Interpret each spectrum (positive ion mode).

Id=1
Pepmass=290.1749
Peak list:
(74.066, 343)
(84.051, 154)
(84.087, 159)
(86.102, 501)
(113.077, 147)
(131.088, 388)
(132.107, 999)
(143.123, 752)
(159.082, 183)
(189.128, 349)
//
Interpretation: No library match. No confident formula. tR 2.3 min.

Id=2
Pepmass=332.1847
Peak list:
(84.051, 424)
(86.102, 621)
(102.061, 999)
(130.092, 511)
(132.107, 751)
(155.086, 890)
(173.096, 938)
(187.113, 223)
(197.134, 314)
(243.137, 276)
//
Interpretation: Ion C14H26N3O6+, likely [M+H]+ of C14H25N3O6; structure open. Some main peaks are unassigned, so the spectrum may be mixed. tR 2.3 min.

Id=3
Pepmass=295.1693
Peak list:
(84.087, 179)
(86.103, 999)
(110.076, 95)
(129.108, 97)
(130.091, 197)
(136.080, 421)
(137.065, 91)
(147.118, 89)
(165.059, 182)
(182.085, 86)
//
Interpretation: Tentative composition C15H23N2O4+. A better scan would help confirm this. Some main peaks are unassigned, so the spectrum may be mixed. tR 2.4 min.

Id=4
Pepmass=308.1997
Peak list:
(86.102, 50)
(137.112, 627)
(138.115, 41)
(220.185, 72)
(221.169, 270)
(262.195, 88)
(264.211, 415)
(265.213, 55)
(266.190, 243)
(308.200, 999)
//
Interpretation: Tentative composition C16H26N3O3+. A better scan would help confirm this. tR 2.4 min.

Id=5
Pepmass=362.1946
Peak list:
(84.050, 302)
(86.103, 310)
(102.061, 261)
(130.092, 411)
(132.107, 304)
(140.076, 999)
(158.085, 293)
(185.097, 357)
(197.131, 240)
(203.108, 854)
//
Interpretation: Ion C15H28N3O7+, likely [M+H]+ of C15H27N3O7; structure open. Some main peaks are unassigned, so the spectrum may be mixed. tR 2.4 min.

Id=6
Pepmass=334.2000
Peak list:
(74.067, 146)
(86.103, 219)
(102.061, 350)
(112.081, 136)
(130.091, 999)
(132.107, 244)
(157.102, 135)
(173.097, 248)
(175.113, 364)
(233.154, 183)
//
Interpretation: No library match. No confident formula. Small ions: 157.102 C12H13+. tR 2.4 min.

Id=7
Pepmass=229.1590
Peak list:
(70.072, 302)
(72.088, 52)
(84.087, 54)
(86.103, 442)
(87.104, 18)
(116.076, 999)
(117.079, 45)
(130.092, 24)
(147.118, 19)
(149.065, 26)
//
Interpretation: Tentative composition C16H21O+. Possibly formed in the source. Some main peaks are unassigned, so the spectrum may be mixed. tR 2.4 min.

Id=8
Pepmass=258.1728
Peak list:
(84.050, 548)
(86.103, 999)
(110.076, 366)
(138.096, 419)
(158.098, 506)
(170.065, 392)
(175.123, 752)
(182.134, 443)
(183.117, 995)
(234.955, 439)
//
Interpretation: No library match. No confident formula. tR 2.4 min.

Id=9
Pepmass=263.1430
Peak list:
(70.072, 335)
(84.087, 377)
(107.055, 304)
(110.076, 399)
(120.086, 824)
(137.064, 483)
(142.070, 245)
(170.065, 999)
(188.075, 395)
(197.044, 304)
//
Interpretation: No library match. Formula candidates: C11H23N2O3S+ (49% of fragment height). If right, neutral C11H22N2O3S, [M+H]+. If C11H23N2O3S+: fragments: 188.075 C8H14NO2S+, 170.065 C8H12NOS+, 142.070 C7H12NS+, 137.064 C5H13O2S+, 120.086 C5H14NS+. tR 2.5 min.

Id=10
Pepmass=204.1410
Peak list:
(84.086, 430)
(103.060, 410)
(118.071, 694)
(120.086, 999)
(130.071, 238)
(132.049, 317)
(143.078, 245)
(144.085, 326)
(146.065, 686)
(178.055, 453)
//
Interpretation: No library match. Formula candidates: C10H22NOS+ (58% of fragment height). tR 2.5 min.

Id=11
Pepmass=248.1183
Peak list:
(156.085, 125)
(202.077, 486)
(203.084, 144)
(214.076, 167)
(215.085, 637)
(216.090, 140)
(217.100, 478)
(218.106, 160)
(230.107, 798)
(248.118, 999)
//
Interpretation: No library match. No confident formula. Neutral losses: H2O to 230.107, C2H6O to 202.077. tR 2.5 min.

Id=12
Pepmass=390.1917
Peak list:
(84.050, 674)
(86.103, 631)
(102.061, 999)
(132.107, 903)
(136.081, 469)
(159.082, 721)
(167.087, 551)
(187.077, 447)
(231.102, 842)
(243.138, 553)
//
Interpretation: Tentative composition C16H28N3O8+. A better scan would help confirm this. tR 2.5 min.
Possible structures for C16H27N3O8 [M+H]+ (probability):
- Glu-Glu-Leu, CC(C)CC(NC(=O)C(CCC(=O)O)NC(=O)C(N)CCC(=O)O)C(=O)O: 0.25
- Glu-Glu-Ile, CCC(C)C(NC(=O)C(CCC(=O)O)NC(=O)C(N)CCC(=O)O)C(=O)O: 0.05
- none of these: 0.70
Annotated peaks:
- 231.102 C14H15O3+
- 187.077 C12H11O2+
- 167.087 C13H11+
- 159.082 C11H11O+

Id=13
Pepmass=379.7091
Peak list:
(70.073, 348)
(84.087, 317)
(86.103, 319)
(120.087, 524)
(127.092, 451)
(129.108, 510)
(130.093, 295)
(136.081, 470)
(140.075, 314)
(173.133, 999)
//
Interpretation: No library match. No confident formula. tR 2.5 min.

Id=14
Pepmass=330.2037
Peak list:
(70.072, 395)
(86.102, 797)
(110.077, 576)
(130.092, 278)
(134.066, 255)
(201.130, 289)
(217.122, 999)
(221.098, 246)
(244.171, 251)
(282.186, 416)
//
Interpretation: Ion C15H28N3O5+, likely [M+H]+ of C15H27N3O5; structure open. Some main peaks are unassigned, so the spectrum may be mixed. tR 2.5 min.

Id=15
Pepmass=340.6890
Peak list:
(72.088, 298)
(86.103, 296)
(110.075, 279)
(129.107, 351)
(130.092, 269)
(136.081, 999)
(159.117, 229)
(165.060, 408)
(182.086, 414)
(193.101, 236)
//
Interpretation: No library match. No confident formula. tR 2.5 min.

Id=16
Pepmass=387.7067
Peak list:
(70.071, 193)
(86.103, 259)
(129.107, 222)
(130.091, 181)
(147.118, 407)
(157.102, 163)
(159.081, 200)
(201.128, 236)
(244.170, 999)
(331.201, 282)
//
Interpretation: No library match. No confident formula. Small ions: 157.102 C12H13+, 147.118 C11H15+. tR 2.5 min.

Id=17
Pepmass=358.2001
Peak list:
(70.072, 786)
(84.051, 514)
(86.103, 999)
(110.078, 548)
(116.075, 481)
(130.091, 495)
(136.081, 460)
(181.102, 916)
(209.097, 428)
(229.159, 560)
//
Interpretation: Ion C16H28N3O6+, likely [M+H]+ of C16H27N3O6; structure open. tR 2.6 min.

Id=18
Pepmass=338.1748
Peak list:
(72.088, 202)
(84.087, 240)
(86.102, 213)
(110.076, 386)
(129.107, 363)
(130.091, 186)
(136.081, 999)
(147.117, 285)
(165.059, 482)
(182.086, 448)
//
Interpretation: Tentative composition C16H24N3O5+. Some main peaks are unassigned, so the spectrum may be mixed. tR 2.6 min.

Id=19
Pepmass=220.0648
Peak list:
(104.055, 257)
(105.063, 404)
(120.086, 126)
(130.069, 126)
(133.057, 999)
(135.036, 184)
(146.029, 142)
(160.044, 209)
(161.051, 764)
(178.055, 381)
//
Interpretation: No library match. Formula candidates: C8H14NO4S+ (83% of fragment height). If right, neutral C8H13NO4S, [M+H]+. If C8H14NO4S+: assigned ions: 178.055 C6H12NO3S+, 160.044 C6H10NO2S+, 146.029 C5H8NO2S+, 130.069 C6H12NS+, 120.086 C5H14NS+, 104.055 C4H10NS+. Neutral losses: C2H2O to 178.055, C2H4O2 to 160.044. tR 2.6 min.

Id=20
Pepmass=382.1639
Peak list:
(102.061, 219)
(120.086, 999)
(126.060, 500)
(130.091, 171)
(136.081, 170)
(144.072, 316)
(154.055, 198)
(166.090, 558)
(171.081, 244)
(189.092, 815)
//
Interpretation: Tentative composition C17H24N3O7+. A better scan would help confirm this. tR 2.6 min.

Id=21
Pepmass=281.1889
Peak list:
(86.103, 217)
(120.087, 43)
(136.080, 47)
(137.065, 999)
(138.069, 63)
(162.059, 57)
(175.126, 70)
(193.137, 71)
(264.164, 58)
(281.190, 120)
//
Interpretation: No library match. Formula candidates: C12H29N2O3S+ (54% of fragment height). tR 2.6 min.

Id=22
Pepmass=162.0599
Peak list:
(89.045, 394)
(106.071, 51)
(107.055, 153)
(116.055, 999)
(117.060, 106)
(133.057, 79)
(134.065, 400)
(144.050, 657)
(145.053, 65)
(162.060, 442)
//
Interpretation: Ion C6H12NO2S+, likely [M+H]+ of C6H11NO2S; structure open. A better scan would help confirm this. tR 2.6 min.
Annotated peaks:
- 162.060 C6H12NO2S+ (precursor)
- 144.050 C6H10NOS+ (loss of H2O)
- 134.065 C5H12NOS+ (loss of CO)
- 116.055 C5H10NS+ (loss of CH2O2)

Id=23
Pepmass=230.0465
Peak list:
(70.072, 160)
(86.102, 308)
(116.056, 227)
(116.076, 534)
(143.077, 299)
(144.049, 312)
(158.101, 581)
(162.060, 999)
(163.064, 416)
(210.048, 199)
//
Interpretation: Tentative composition C7H13NNaO4S+. Another ion of the same compound would help confirm this. Some main peaks are unassigned, so the spectrum may be mixed. tR 2.7 min.

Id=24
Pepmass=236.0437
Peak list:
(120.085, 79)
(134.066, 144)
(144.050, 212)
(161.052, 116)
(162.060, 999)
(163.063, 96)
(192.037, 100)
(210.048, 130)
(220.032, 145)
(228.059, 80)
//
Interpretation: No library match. Formula candidates: C8H14NO3S2+ (54% of fragment height). tR 2.7 min.

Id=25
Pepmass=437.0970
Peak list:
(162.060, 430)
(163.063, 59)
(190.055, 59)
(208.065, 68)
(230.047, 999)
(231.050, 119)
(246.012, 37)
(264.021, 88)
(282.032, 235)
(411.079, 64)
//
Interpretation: Tentative composition C20H18N2NaO8+. tR 2.7 min.
Annotated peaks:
- 411.079 C18H16N2NaO8+ (loss of C2H2)
- 230.047 C12H8NO4+

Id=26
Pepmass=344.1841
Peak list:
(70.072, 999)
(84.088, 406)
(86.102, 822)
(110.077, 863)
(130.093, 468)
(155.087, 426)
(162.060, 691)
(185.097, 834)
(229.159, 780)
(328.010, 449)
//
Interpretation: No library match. No confident formula. Small ions: 155.087 C12H11+. tR 2.7 min.

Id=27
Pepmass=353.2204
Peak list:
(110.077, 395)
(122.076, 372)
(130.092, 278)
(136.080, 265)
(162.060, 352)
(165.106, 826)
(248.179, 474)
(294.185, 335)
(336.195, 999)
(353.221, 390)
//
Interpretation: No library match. No confident formula. Neutral losses: NH3 to 336.195. tR 2.7 min.

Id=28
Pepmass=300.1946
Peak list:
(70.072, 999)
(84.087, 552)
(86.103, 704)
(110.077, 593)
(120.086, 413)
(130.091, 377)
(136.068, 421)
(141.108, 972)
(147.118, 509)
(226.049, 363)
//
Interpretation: Tentative composition C14H26N3O4+. A better scan would help confirm this. Some main peaks are unassigned, so the spectrum may be mixed. tR 2.7 min.

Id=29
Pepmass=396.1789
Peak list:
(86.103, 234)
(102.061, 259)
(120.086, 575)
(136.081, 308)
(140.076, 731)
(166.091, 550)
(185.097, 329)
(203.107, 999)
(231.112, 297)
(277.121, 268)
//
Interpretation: Ion C18H26N3O7+, likely [M+H]+ of C18H25N3O7; structure open. tR 2.7 min.

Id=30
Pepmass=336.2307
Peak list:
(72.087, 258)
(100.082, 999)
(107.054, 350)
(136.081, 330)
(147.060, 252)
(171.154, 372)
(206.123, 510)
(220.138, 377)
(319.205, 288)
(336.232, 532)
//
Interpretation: Tentative composition C18H30N3O3+. A better scan would help confirm this. Some main peaks are unassigned, so the spectrum may be mixed. tR 2.7 min.

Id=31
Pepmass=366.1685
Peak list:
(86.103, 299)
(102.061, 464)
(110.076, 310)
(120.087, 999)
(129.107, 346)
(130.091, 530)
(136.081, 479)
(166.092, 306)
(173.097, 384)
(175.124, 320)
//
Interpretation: Tentative composition C17H24N3O6+. A better scan would help confirm this. Some main peaks are unassigned, so the spectrum may be mixed. tR 2.8 min.

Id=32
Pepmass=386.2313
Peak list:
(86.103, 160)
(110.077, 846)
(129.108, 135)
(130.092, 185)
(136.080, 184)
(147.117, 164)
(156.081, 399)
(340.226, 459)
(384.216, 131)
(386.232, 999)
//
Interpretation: Tentative composition C18H32N3O6+. A better scan would help confirm this. tR 2.8 min.

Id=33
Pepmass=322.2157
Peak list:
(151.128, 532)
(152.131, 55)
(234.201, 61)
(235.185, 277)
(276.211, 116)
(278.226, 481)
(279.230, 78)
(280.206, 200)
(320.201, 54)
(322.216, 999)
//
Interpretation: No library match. No confident formula. Neutral losses: C2H2O to 280.206, CO2 to 278.226, CH2O2 to 276.211. tR 2.8 min.

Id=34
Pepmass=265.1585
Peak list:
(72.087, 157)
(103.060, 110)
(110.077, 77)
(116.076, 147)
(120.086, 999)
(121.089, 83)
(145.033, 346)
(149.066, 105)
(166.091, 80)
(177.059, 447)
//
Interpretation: Ion C14H21N2O3+, likely [M+H]+ of C14H20N2O3; structure open. Some main peaks are unassigned, so the spectrum may be mixed. tR 2.8 min.

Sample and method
Species: Mus musculus
MS platform: impact
Preparation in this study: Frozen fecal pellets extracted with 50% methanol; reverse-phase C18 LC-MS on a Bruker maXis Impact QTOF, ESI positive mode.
Extract: 50% methanol
Infection phase: post
Material: feces
Latitude and longitude as deposited: 32.84 N, 117.26 W
Health: healthy
Method: LC-MS C18 positive ESI, maXis Impact
Treatment: uninfected control
Time: day 10 post-infection
Repository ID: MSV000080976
